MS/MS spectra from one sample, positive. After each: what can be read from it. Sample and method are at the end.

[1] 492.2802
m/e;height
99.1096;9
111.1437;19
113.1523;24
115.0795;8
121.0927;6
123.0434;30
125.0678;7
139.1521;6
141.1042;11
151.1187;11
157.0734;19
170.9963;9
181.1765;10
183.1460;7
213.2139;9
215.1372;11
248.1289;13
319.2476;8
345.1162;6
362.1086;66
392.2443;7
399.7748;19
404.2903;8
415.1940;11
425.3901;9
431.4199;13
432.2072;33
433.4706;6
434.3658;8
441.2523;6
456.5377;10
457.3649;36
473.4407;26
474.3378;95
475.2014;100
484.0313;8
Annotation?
Ion formula C23H42NO10+; adduct and structure open. This scan alone may not settle the call. Elutes at 5.1 min.

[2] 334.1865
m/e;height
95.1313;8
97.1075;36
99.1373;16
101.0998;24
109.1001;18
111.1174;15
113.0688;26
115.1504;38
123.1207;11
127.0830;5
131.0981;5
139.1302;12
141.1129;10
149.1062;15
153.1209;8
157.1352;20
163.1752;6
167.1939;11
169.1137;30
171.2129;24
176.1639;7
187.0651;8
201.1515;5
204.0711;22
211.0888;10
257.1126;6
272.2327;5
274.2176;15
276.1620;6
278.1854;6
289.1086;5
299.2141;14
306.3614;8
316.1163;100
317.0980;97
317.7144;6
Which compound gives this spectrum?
Best ion formula, uncertain: C15H28NO7+. This scan alone may not settle the call. Elutes at 5.1 min.

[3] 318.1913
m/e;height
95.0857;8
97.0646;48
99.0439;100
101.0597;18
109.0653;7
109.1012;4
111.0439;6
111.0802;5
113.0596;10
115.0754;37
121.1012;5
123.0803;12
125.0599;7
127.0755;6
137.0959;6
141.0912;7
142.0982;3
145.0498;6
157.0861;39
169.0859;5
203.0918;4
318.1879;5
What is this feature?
Ion C15H28NO6+, likely [M+NH4]+ of C15H24O6; structure open. Estimated probability 0.88. Elutes at 5.2 min.
Candidates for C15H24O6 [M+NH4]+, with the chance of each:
CC=COC1C(C2COC(C)(C)O2)OC2OC(C)(C)OC21, p=0.11
none of these, p=0.89
Peak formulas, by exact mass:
95.0857 = C7H11+
97.0646 = C6H9O+
99.0439 = C5H7O2+
101.0597 = C5H9O2+
109.0653 = C7H9O+
109.1012 = C8H13+
111.0439 = C6H7O2+
111.0802 = C7H11O+
113.0596 = C6H9O2+
115.0754 = C6H11O2+
121.1012 = C9H13+
123.0803 = C8H11O+
125.0599 = C7H9O2+
127.0755 = C7H11O2+
137.0959 = C9H13O+
141.0912 = C8H13O2+
145.0498 = C6H9O4+
157.0861 = C8H13O3+
169.0859 = C9H13O3+
318.1879 = precursor

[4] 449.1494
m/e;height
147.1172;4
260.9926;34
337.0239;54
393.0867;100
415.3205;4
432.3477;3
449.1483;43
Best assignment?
Candidate ion formulas, none certain: C20H25N4O6S+ (score 0.28, explains 83%). Precursor loses C4H8 to 393.0867. Elutes at 5.1 min.

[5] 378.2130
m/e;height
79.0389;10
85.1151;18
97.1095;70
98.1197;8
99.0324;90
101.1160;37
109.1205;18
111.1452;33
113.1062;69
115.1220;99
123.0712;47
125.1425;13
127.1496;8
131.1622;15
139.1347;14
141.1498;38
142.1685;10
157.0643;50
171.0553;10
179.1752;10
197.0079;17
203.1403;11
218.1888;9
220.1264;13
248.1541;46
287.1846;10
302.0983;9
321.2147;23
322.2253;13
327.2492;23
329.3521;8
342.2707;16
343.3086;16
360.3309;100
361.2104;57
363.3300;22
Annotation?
Low-mass fragments fit 79.0389 C2H7O3+. Elutes at 5.2 min.

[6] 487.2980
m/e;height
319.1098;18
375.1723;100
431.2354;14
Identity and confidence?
[M+H]+ of C29H43O4P; best candidate, uncertain: CC(C)(C)c1cc2c(c(C(C)(C)C)c1)OP(=O)(O)Oc1c(cc(C(C)(C)C)cc1C(C)(C)C)C2. Class: Organic phosphoric acids and derivatives. Estimated probability 0.53. Elutes at 5.0 min.
Candidates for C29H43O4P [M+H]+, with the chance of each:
CC(C)(C)c1cc2c(c(C(C)(C)C)c1)OP(=O)(O)Oc1c(cc(C(C)(C)C)cc1C(C)(C)C)C2, p=0.53
CC(C)(C)c1ccc2c(C(C)(C)C)c1Cc1c(C(C)(C)C)ccc(c1C(C)(C)C)OP(=O)(O)O2, p=0.04
COP1(=O)Oc2c(cc(C(C)(C)C)cc2C(C)(C)C)-c2cc(C(C)(C)C)cc(C(C)(C)C)c2O1, p=0.04
CC(C)(C)c1cc2c(c(C(C)(C)C)c1)Cc1c(cc(C(C)(C)C)cc1C(C)(C)C)OP(=O)(O)O2, p=0.04
none of these, p=0.35
Peak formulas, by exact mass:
319.1098 = C17H20O4P+
375.1723 = C21H28O4P+
431.2354 = C25H36O4P+ loss of C4H8

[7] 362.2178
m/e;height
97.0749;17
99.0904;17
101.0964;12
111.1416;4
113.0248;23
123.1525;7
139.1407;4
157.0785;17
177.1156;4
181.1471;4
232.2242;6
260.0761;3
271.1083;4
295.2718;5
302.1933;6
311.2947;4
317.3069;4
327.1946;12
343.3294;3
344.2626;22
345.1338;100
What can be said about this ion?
Ion formula C17H32NO7+; adduct and structure open. This scan alone may not settle the call. Elutes at 5.2 min.

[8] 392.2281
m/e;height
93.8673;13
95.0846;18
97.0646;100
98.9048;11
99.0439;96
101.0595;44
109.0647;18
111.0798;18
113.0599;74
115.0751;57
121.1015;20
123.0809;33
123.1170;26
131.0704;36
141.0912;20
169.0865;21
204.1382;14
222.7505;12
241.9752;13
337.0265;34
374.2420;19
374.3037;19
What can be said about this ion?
Best ion formula, uncertain: C18H34NO8+. This scan alone may not settle the call. Estimated probability 0.72. Elutes at 5.1 min.
Peak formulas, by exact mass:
95.0846 = C7H11+
97.0646 = C6H9O+
99.0439 = C5H7O2+
101.0595 = C5H9O2+
109.0647 = C7H9O+
111.0798 = C7H11O+
113.0599 = C6H9O2+
115.0751 = C6H11O2+
121.1015 = C9H13+
123.0809 = C8H11O+
123.1170 = C9H15+
131.0704 = C6H11O3+
141.0912 = C8H13O2+
169.0865 = C9H13O3+
204.1382 = C13H18NO+

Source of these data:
Mass spectrometer: LTQ Velos ETD
Preparation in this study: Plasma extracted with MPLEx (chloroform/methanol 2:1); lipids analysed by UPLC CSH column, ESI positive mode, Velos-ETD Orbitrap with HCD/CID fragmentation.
Method: LC-MS/MS lipidomics, positive mode
Run type: pooled QC
Title: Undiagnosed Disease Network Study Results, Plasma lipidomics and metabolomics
